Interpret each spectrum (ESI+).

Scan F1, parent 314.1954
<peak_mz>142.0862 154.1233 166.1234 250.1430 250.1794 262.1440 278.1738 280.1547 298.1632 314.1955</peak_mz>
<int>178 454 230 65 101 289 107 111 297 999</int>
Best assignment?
Ion formula probably C16H28NO5+. tR 2.8 min.

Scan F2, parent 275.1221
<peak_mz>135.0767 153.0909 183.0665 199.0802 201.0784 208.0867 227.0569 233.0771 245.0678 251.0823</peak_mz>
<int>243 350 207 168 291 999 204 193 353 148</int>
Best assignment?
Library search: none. No confident formula. tR 3.2 min.

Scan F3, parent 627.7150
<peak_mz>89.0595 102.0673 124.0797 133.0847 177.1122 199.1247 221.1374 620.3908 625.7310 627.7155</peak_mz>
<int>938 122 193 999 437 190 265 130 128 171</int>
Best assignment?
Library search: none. No confident formula. Small ions: 89.0595 C4H9O2+. tR 3.9 min.

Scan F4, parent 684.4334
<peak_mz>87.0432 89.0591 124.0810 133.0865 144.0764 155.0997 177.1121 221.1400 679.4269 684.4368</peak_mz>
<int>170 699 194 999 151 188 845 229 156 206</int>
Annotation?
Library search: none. No confident formula. Small ions: 144.0764 C5H10N3O2+, 89.0591 C4H9O2+. tR 4.0 min.

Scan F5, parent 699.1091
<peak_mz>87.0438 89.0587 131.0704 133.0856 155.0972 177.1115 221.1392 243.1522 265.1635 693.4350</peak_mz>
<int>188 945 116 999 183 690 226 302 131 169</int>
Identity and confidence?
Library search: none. No confident formula. Small ions: 131.0704 C6H11O3+, 87.0438 C4H7O2+. tR 4.0 min.

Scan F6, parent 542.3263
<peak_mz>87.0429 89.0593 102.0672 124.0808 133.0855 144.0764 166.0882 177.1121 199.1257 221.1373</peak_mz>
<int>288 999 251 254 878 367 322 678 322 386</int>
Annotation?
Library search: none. No confident formula. Small ions: 144.0764 C5H10N3O2+, 89.0593 C4H9O2+. tR 4.0 min.

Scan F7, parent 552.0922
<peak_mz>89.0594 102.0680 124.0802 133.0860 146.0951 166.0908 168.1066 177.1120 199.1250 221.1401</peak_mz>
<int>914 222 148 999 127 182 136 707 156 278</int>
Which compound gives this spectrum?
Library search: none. No confident formula. Small ions: 89.0594 C4H9O2+. tR 4.0 min.

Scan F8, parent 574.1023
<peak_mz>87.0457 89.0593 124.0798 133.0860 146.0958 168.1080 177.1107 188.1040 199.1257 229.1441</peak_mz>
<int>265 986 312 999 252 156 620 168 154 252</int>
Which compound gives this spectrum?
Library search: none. No confident formula. Small ions: 146.0958 C10H12N+, 89.0593 C4H9O2+. tR 4.1 min.

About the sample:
Organism: Homo sapiens
Acquired on: maXis impact HD
Preparation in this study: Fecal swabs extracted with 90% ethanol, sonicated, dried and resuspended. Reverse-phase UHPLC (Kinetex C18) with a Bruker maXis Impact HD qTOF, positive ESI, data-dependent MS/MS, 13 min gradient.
Material: stool (fecal swab)
Extract: 90% ethanol-water
Method: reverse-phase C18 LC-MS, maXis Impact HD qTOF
Data set: American Gut Phase 1 - Metabolomics
